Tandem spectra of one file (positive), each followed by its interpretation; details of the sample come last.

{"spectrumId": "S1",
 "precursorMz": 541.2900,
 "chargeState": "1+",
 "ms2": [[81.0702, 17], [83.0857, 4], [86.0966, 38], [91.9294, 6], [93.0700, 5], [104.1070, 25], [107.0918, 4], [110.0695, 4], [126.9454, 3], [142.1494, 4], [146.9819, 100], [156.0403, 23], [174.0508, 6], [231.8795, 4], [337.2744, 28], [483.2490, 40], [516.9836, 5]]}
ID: Fragments with one fitting formula: 104.1070 C5H14NO+, 93.0700 C7H9+, 86.0966 C5H12N+, 81.0702 C6H9+. No formula scored well. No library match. RT 5.8 min.

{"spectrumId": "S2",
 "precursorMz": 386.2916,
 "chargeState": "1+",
 "ms2": [[57.0339, 14, "C3H5O+"], [67.0546, 43, "C5H7+"], [69.0702, 17, "C5H9+"], [71.0858, 6, "C5H11+"], [79.0545, 34, "C6H7+"], [81.0700, 44, "C6H9+"], [83.0492, 6, "C5H7O+"], [83.0857, 11, "C6H11+"], [91.0543, 21, "C7H7+"], [93.0700, 28, "C7H9+"], [95.0857, 23, "C7H11+"], [97.1011, 6, "C7H13+"], [99.0803, 12, "C6H11O+"], [105.0699, 13, "C8H9+"], [107.0857, 21, "C8H11+"], [109.1015, 21, "C8H13+"], [117.0698, 13, "C9H9+"], [119.0857, 17, "C9H11+"], [121.1011, 13, "C9H13+"], [131.0856, 12, "C10H11+"], [133.1012, 12, "C10H13+"], [145.1012, 6, "C11H13+"], [147.1169, 10, "C11H15+"], [149.1326, 12, "C11H17+"], [151.1119, 6, "C10H15O+"], [159.1172, 11, "C12H15+"], [161.1327, 5, "C12H17+"], [173.1172, 7, "C9H17O3+"], [229.1440, 14, "C12H21O4+"], [268.1917, 11, "C15H26NO3+"], [269.1745, 32, "C15H25O4+"], [276.2318, 14, "C18H30NO+"], [294.2428, 18, "C18H32NO2+ loss of C3H8O3"], [368.2803, 100, "C21H38NO4+ loss of H2O"], [369.2831, 6], [386.2897, 21, "C21H40NO5+ (precursor)"]]}
ID: Likely formula C21H39NO5 ([M+H]+, ion C21H40NO5+). RT 5.9 min.

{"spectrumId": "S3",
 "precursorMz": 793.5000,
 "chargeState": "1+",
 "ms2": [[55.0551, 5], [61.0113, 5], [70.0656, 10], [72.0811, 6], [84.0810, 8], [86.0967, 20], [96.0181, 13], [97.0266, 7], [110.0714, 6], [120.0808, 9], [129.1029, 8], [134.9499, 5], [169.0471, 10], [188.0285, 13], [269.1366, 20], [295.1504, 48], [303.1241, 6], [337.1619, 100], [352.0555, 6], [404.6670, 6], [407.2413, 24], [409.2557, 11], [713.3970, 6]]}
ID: Fragments with one fitting formula: 129.1029 C6H13N2O+, 120.0808 C8H10N+, 110.0714 C5H8N3+, 86.0967 C5H12N+, 84.0810 C5H10N+, 72.0811 C4H10N+, 70.0656 C4H8N+. No formula scored well. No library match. RT 5.9 min.

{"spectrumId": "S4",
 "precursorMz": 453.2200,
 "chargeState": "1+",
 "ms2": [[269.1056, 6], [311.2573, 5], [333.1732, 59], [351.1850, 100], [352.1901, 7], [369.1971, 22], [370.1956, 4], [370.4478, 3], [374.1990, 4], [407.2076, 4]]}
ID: Candidate ion formulas, none certain: C26H33N2O3S+ 0.21. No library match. RT 5.9 min.

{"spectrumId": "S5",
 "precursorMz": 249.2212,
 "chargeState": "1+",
 "ms2": [[55.0547, 8, "C4H7+"], [59.0495, 6, "C3H7O+"], [67.0546, 31, "C5H7+"], [69.0703, 15, "C5H9+"], [79.0544, 30, "C6H7+"], [81.0702, 46, "C6H9+"], [83.0494, 7, "C5H7O+"], [85.0032, 7], [85.1018, 6, "C6H13+"], [91.0545, 15, "C7H7+"], [93.0700, 13, "C7H9+"], [95.0492, 26, "C6H7O+"], [95.0857, 28, "C7H11+"], [99.0804, 8, "C6H11O+"], [104.8951, 6], [105.0701, 11, "C8H9+"], [107.0856, 30, "C8H11+"], [109.0651, 7, "C7H9O+"], [109.1016, 11, "C8H13+"], [121.1011, 15, "C9H13+"], [133.1010, 28, "C10H13+"], [137.0598, 100], [147.1172, 9, "C11H15+"], [149.1320, 7, "C11H17+"], [151.1121, 11, "C10H15O+ loss of C7H14"], [161.0969, 8], [165.1269, 12, "C11H17O+ loss of C6H12"], [177.0918, 8], [210.9214, 8], [218.9799, 6], [239.2540, 7], [249.2211, 73, "C17H29O+ (precursor)"]]}
ID: The ion is C17H29O+. RT 6.0 min.

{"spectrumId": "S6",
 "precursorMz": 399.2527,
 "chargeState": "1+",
 "ms2": [[57.0341, 37, "C3H5O+"], [67.0545, 25, "C5H7+"], [79.0545, 24, "C6H7+"], [81.0699, 22, "C6H9+"], [85.0647, 20, "C5H9O+"], [91.0544, 38, "C7H7+"], [93.0699, 22, "C7H9+"], [95.0858, 11, "C7H11+"], [105.0700, 8, "C8H9+"], [107.0855, 6, "C8H11+"], [109.0648, 11, "C7H9O+"], [111.0805, 11, "C7H11O+"], [116.0342, 22], [117.0696, 35, "C9H9+"], [119.0854, 19, "C9H11+"], [131.0857, 28, "C10H11+"], [133.1011, 10, "C10H13+"], [141.0694, 6, "C11H9+"], [143.0862, 15, "C11H11+"], [145.0608, 100], [145.1012, 20, "C11H13+"], [155.0852, 6, "C12H11+"], [157.1015, 6, "C12H13+"], [169.1008, 8, "C13H13+"], [171.1167, 8, "C13H15+"], [181.1012, 6, "C14H13+"], [182.1064, 6], [183.1182, 7], [185.1330, 6, "C14H17+"], [187.1112, 5, "C13H15O+"], [192.0162, 6], [222.1012, 5], [238.0399, 5], [276.1249, 6], [313.3024, 5], [381.2757, 7]]}
ID: The ion is C25H35O4+. RT 6.0 min.

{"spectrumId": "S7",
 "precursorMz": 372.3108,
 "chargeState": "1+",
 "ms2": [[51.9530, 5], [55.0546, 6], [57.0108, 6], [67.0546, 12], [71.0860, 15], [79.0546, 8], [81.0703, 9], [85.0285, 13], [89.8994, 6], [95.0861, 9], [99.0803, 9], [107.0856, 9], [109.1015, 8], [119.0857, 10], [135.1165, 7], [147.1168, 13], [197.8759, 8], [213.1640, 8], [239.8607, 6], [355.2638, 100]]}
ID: Ion formula probably C21H42NO4+. Some main peaks are unassigned, so the spectrum may be mixed. RT 6.1 min.

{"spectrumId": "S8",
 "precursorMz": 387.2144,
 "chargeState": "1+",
 "ms2": [[85.0286, 19, "C4H5O2+"], [107.0856, 4, "C8H11+"], [165.0917, 6, "C10H13O2+"], [170.0417, 4], [223.0946, 6, "C10H16NaO4+"], [229.1414, 4, "C10H22NaO4+"], [259.1304, 53, "C14H20NaO3+"], [368.2799, 8], [387.2149, 100, "C21H32NaO5+ (precursor)"]]}
ID: Ion formula probably C21H32NaO5+. RT 6.1 min.

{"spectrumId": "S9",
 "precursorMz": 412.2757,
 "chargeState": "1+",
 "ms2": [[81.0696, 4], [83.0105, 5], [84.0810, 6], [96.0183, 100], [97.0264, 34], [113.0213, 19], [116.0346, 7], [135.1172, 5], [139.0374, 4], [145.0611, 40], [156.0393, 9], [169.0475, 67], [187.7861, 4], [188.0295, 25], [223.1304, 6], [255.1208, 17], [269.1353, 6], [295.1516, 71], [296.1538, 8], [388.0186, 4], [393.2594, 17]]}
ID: Fragments with one fitting formula: 145.0611 C5H9N2O3+, 135.1172 C10H15+, 116.0346 C4H6NO3+, 84.0810 C5H10N+. No formula scored well. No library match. RT 6.2 min.

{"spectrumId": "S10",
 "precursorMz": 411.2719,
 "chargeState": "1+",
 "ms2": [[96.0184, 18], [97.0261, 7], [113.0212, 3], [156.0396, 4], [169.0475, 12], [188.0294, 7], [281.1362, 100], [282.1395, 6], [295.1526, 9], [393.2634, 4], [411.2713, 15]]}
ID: Candidate ion formulas, none certain: C21H40NaO6+ 0.42. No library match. RT 6.3 min.

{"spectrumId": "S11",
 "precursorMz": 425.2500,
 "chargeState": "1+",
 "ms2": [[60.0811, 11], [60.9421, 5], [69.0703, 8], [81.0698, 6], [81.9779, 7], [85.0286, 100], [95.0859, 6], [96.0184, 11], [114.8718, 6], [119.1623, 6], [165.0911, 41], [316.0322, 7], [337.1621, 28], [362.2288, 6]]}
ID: Fragments with one fitting formula: 95.0859 C7H11+, 85.0286 C4H5O2+, 81.0698 C6H9+, 69.0703 C5H9+, 60.0811 C3H10N+. Candidate ion formulas, none certain: C18H37N2O9+ 0.15. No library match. RT 6.4 min.

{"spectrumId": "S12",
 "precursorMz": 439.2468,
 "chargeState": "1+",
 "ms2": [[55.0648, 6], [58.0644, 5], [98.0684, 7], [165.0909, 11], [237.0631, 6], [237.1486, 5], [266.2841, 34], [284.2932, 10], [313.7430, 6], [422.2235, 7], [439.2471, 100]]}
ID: Candidate ion formulas, none certain: C22H36ClN4O3+ 0.12. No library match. RT 6.5 min.

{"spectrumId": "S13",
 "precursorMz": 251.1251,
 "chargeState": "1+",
 "ms2": [[55.0547, 6, "C4H7+"], [57.0339, 7, "C3H5O+"], [57.0703, 7, "C4H9+"], [67.0547, 33, "C5H7+"], [69.0703, 25, "C5H9+"], [71.0857, 10, "C5H11+"], [79.0548, 9, "C6H7+"], [81.0701, 54, "C6H9+"], [83.0856, 7, "C6H11+"], [93.0698, 12, "C7H9+"], [95.0856, 64, "C7H11+"], [97.0647, 7, "C6H9O+"], [97.1009, 6, "C7H13+"], [109.1015, 23, "C8H13+"], [121.1015, 20, "C9H13+"], [133.1018, 6, "C10H13+"], [135.1169, 8, "C10H15+"], [153.1272, 8, "C10H17O+ loss of C2H3NaO3"], [169.1588, 20], [215.1799, 7], [215.8414, 6], [220.2216, 5], [251.1256, 100, "C12H20NaO4+ (precursor)"]]}
ID: Likely formula C12H20O4 ([M+Na]+, ion C12H20NaO4+). RT 6.7 min.

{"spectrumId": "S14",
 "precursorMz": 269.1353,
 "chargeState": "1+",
 "ms2": [[67.0547, 11, "C5H7+"], [69.0701, 8, "C5H9+"], [79.0545, 7, "C6H7+"], [81.0701, 34, "C6H9+"], [83.0857, 9, "C6H11+"], [85.0649, 9, "C5H9O+"], [93.0699, 11, "C7H9+"], [95.0104, 26, "C3H4NaO2+"], [95.0856, 8, "C7H11+"], [96.0181, 15], [101.0558, 8], [107.0857, 16, "C8H11+"], [121.1012, 9, "C9H13+"], [128.0074, 13], [131.0854, 12, "C10H11+"], [133.1019, 7, "C10H13+"], [149.1330, 11, "C11H17+"], [159.1169, 7], [181.1203, 15, "C9H18NaO2+ loss of C3H4O3"], [187.8889, 7], [195.1004, 8], [209.1149, 100, "C10H18NaO3+ loss of C2H4O2"], [269.1346, 16, "C12H22NaO5+ (precursor)"]]}
ID: Likely formula C12H22O5 ([M+Na]+, ion C12H22NaO5+). RT 6.8 min.

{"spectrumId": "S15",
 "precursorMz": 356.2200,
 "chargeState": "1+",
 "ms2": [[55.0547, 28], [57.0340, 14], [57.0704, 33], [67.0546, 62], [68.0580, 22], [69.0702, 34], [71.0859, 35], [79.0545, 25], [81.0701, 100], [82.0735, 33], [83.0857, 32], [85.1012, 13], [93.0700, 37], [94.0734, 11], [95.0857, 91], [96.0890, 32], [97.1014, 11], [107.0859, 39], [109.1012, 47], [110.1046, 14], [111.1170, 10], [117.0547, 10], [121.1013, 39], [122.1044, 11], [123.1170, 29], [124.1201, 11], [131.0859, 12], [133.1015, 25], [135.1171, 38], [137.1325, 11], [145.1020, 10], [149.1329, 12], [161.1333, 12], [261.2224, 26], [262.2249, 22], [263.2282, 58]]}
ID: Fragments with one fitting formula: 161.1333 C12H17+, 149.1329 C11H17+, 137.1325 C10H17+, 135.1171 C10H15+, 133.1015 C10H13+, 131.0859 C10H11+, 123.1170 C9H15+, 121.1013 C9H13+, 117.0547 C5H9O3+, 111.1170 C8H15+, 109.1012 C8H13+, 107.0859 C8H11+, 97.1014 C7H13+, 95.0857 C7H11+, 93.0700 C7H9+, 85.1012 C6H13+, 83.0857 C6H11+, 81.0701 C6H9+, 79.0545 C6H7+, 71.0859 C5H11+, 69.0702 C5H9+, 67.0546 C5H7+, 57.0704 C4H9+, 57.0340 C3H5O+, 55.0547 C4H7+. No formula scored well. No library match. RT 6.8 min.

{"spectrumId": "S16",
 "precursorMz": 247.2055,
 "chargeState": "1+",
 "ms2": [[67.0547, 12, "C5H7+"], [79.0545, 6, "C6H7+"], [81.0701, 40, "C6H9+"], [93.0701, 26, "C7H9+"], [95.0856, 11, "C7H11+"], [106.0865, 6], [106.8995, 5], [107.0852, 21, "C8H11+"], [109.1017, 7, "C8H13+"], [119.0857, 8, "C9H11+"], [121.1014, 24, "C9H13+"], [124.0867, 53], [131.0854, 7, "C10H11+"], [135.1170, 23, "C10H15+"], [145.1017, 9, "C11H13+"], [149.0966, 10, "C10H13O+ loss of C7H14"], [149.1326, 10, "C11H17+ loss of C6H10O"], [163.1485, 6, "C12H19+ loss of C5H8O"], [177.1277, 6, "C12H17O+ loss of C5H10"], [202.8170, 5], [208.8831, 6], [247.2056, 100, "C17H27O+ (precursor)"]]}
ID: The ion is C17H27O+. RT 7.0 min.

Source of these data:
Organism: Mus musculus
Instrument: Q Exactive
Sample: extract: methanol-water (1:1); method: reverse phase C18, positive ESI, Q Exactive; material: ileum
Dataset: ABX 3D Mouse Plates 1-16
Keywords: 3DMouse
MassIVE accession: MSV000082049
